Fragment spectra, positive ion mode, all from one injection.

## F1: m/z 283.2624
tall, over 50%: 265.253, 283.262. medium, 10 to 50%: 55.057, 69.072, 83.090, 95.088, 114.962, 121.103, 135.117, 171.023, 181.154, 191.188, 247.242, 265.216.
Likely formula C18H34O2 ([M+H]+, ion C18H35O2+). tR 3.1 min.

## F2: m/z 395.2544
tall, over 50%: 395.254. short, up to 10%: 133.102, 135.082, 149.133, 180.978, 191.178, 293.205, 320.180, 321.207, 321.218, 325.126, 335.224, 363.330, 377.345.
Tentative composition C21H40KO4+. This ion alone may not settle the call. tR 2.9 min.

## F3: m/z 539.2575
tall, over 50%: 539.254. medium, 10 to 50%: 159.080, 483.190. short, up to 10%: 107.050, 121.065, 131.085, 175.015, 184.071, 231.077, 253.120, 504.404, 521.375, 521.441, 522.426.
Fragments with one fitting formula: 131.085 C10H11+. No confident formula. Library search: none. tR 3.0 min.

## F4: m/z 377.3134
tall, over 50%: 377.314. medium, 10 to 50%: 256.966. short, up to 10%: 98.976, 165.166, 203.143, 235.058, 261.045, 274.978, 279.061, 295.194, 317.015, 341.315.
Tentative composition C21H42N2NaO2+. This ion alone may not settle the call. tR 3.1 min.

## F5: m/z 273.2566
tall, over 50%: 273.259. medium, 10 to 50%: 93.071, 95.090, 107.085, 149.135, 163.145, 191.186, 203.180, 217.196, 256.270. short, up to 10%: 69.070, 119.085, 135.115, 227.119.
Tentative composition C20H33+. tR 3.1 min.

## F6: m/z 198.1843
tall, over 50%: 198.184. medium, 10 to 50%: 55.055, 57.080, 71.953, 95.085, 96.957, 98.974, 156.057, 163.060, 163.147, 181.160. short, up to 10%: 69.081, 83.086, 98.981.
The ion is C12H24NO+. A better scan would help confirm this. tR 3.1 min.

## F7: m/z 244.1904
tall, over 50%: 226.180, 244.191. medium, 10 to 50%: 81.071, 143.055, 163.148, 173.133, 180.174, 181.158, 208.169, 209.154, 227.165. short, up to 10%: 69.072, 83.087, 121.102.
Likely formula C13H25NO3 ([M+H]+, ion C13H26NO3+). tR 3.1 min.
Chance of each structure for C13H25NO3 [M+H]+: N-Undecanoylglycine, CCCCCCCCCCC(=O)NCC(=O)O (0.37); other (0.63)
Peak assignments: 244.191 C13H26NO3+ precursor; 226.180 C13H24NO2+ loss of H2O; 209.154 C13H21O2+ loss of H2O + NH3; 208.169 C13H22NO+ loss of 2 H2O; 181.158 C12H21O+ loss of CH5NO2; 180.174 C12H22N+ loss of CH2O2 + H2O; 173.133 C13H17+ loss of H9NO3; 163.148 C12H19+ loss of CH7NO3; 121.102 C9H13+ loss of C4H13NO3

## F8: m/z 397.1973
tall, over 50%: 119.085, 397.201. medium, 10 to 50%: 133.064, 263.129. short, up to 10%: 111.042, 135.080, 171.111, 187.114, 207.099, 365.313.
Fragments with one fitting formula: 135.080 C9H11O+, 119.085 C9H11+. No confident formula. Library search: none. tR 2.6 min.

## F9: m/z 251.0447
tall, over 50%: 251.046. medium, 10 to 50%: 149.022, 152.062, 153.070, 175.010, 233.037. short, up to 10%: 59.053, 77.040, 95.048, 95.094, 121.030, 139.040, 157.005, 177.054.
Fragments with one fitting formula: 139.040 C7H7O3+. No confident formula. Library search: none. tR 2.6 min.

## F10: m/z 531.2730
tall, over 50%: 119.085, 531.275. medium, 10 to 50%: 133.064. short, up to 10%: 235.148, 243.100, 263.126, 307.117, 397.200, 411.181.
Tentative formulas, best first: C33H39O6+, score 0.61. Assuming C33H39O6+: peaks explained: 411.181 C24H27O6+, 397.200 C24H29O5+, 307.117 C16H19O6+, 235.148 C18H19+, 133.064 C9H9O+, 119.085 C9H11+. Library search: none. tR 2.6 min.

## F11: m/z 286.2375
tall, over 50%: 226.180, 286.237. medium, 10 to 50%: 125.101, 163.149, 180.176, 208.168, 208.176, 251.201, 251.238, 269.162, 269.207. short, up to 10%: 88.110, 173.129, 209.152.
Precursor loses H2O + NH3 to 251.201. Tentative formulas, best first: C16H32NO3+, score 0.69. The first would be C16H31NO3 as [M+H]+. Assuming C16H32NO3+: fragment formulas: 251.201 C16H27O2+, 226.180 C13H24NO2+, 209.152 C13H21O2+, 208.168 C13H22NO+. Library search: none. tR 3.1 min.

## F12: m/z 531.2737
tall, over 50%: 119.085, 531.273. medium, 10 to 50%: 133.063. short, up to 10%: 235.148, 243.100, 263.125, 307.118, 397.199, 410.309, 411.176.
Fragments with one fitting formula: 119.085 C9H11+. Tentative formulas, best first: C28H44NaO6S+, score 0.10. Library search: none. tR 3.1 min.

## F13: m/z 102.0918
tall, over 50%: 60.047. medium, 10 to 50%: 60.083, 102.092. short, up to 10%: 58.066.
Tentative composition C5H12NO+. tR 3.0 min.

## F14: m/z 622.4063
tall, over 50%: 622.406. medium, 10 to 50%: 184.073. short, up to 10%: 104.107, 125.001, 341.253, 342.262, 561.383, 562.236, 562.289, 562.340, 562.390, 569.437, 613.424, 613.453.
Tentatively the lipid PC 23:1;O (C31H60NO9P, [M+H]+). tR 2.9 min.
Peak assignments: 622.406 C31H61NO9P+ precursor; 342.262 C19H36NO4+; 184.073 C5H15NO4P+; 104.107 C5H14NO+

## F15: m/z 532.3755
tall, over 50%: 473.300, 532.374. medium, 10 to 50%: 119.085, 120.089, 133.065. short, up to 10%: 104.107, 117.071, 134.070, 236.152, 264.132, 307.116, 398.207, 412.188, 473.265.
Tentative composition C26H56NNaO6P+. A better scan would help confirm this. tR 2.8 min.
Peak assignments: 532.374 C26H56NNaO6P+ precursor; 473.300 C23H47NaO6P+ loss of C3H9N; 264.132 C9H24NNaO4P+; 133.065 C9H9O+; 119.085 C9H11+; 104.107 C5H14NO+

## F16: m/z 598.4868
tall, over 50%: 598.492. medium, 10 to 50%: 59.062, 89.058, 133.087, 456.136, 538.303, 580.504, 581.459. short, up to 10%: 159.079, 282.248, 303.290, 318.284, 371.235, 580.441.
The ion is C31H68NO9+. A better scan would help confirm this. tR 2.9 min.

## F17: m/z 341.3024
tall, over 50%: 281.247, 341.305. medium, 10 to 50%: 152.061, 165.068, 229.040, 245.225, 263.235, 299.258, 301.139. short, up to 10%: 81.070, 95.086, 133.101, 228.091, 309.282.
Likely formula C21H40O3 ([M+H]+, ion C21H41O3+). tR 2.9 min.
Peak assignments: 341.305 C21H41O3+ precursor; 299.258 C18H35O3+ loss of C3H6; 281.247 C18H33O2+ loss of C3H8O; 263.235 C18H31O+ loss of C3H10O2; 245.225 C18H29+ loss of C3H12O3; 133.101 C10H13+; 95.086 C7H11+; 81.070 C6H9+

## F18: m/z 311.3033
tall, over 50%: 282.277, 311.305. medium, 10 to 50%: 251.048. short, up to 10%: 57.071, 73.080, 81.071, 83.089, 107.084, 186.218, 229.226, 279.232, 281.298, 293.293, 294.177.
Tentative composition C19H39N2O+. A better scan would help confirm this. tR 2.6 min.
Peak assignments: 311.305 C19H39N2O+ precursor; 293.293 C19H37N2+ loss of H2O; 282.277 C18H36NO+ loss of CH3N; 229.226 C13H29N2O+ loss of C6H10

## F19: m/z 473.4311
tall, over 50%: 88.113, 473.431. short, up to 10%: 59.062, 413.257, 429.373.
Fragments with one fitting formula: 88.113 C5H14N+. Tentative formulas, best first: C27H57N2O4+, score 0.36. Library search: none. tR 3.1 min.

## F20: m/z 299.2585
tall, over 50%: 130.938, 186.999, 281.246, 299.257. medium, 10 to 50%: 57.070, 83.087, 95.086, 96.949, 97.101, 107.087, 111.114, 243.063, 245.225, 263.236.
Tentative composition C18H35O3+. The call may need more than this one scan. tR 3.0 min.

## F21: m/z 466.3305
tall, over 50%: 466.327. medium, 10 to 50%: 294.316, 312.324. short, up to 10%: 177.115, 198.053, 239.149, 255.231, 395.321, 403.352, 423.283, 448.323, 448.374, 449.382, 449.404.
Tentative composition C23H49NO6P+. This ion alone may not settle the call. tR 3.0 min.
Peak assignments: 466.327 C23H49NO6P+ precursor; 312.324 C20H42NO+ loss of C3H7O5P; 294.316 C20H40N+ loss of C3H9O6P; 255.231 C16H31O2+; 198.053 C5H13NO5P+

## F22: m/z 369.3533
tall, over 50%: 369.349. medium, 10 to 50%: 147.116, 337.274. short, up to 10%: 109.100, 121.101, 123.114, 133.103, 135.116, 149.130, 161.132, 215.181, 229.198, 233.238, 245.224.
The ion is C27H45+. A better scan would help confirm this. tR 3.0 min.

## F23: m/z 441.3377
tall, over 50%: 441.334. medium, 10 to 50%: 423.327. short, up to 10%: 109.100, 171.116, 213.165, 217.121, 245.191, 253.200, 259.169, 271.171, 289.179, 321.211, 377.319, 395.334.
Tentative composition C29H45O3+. tR 2.9 min.
Peak assignments: 441.334 C29H45O3+ precursor; 423.327 C29H43O2+ loss of H2O; 377.319 C28H41+ loss of CH2O2 + H2O; 289.179 C18H25O3+ loss of C11H20; 259.169 C17H23O2+ loss of C12H22O; 245.191 C17H25O+ loss of C12H20O2; 217.121 C14H17O2+; 171.116 C13H15+; 109.100 C8H13+

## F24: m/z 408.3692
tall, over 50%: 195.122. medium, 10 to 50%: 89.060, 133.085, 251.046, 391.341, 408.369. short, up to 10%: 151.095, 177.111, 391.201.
[M+NH4]+ of C22H46O5; a weak lead is 2-[2-[2-(2-tetradecoxyethoxy)ethoxy]ethoxy]ethanol, CCCCCCCCCCCCCCOCCOCCOCCOCCO or something close to it. tR 2.6 min.
Chance of each structure for C22H46O5 [M+NH4]+: 2-[2-[2-(2-tetradecoxyethoxy)ethoxy]ethoxy]ethanol, CCCCCCCCCCCCCCOCCOCCOCCOCCO (0.50); other (0.50)
Peak assignments: 408.369 C22H50NO5+ precursor; 391.341 C22H47O5+ loss of NH3; 195.122 C8H19O5+

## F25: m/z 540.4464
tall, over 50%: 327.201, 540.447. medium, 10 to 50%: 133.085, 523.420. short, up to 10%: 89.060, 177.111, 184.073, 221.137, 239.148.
Likely formula C28H58O8 ([M+NH4]+, ion C28H62NO8+). tR 2.4 min.
Chance of each structure for C28H58O8 [M+NH4]+: CCCCCCCCCCCCCCOCCOCCOCCOCCOCCOCCOCCO (0.26); CCCCCCCCCCCCC(C)OCCOCCOCCOCCOCCOCCOCCO (in silico) (0.06); other (0.68)
Peak assignments: 540.447 C28H62NO8+ precursor; 523.420 C28H59O8+ loss of NH3; 327.201 C14H31O8+

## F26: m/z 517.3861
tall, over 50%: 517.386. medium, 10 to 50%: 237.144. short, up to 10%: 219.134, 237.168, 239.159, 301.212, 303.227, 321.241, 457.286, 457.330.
Tentative composition C30H54NaO5+. tR 2.4 min.
Peak assignments: 517.386 C30H54NaO5+ precursor; 457.330 C27H46NaO4+ loss of C3H8O; 303.227 C18H32NaO2+; 301.212 C18H30NaO2+; 237.168 C11H25O5+; 237.144 C12H22NaO3+

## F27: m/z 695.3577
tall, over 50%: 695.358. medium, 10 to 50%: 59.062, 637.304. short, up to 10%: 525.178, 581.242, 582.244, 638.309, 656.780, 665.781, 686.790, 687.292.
Tentative composition C35H57N2O8P2+. This ion alone may not settle the call. tR 2.6 min.
Peak assignments: 695.358 C35H57N2O8P2+ precursor; 637.304 C33H51O8P2+ loss of C2H6N2; 581.242 C29H43O8P2+ loss of C6H14N2; 525.178 C25H35O8P2+ loss of C10H22N2

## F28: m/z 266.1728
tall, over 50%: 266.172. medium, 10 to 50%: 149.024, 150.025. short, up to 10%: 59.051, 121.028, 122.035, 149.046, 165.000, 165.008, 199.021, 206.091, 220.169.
The ion is C13H25NNaO3+. This ion alone may not settle the call. tR 3.1 min.

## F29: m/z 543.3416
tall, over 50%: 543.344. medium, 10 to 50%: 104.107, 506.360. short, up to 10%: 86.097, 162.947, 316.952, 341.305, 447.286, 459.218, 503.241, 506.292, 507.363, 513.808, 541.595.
Fragments with one fitting formula: 104.107 C5H14NO+, 86.097 C5H12N+. Commonly read as 104.107 (choline), though other structures fit. No confident formula. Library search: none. tR 2.4 min.

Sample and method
Organism: Homo sapiens
Sample metadata: strain: Huh7 Lok cell line; dose: 200 uM; method: QTOF positive mode; treatment: oleic acid; medium: delipidated serum DMEM; time: 24 h; genotype: GCKR wild type overexpression; material: cells
Data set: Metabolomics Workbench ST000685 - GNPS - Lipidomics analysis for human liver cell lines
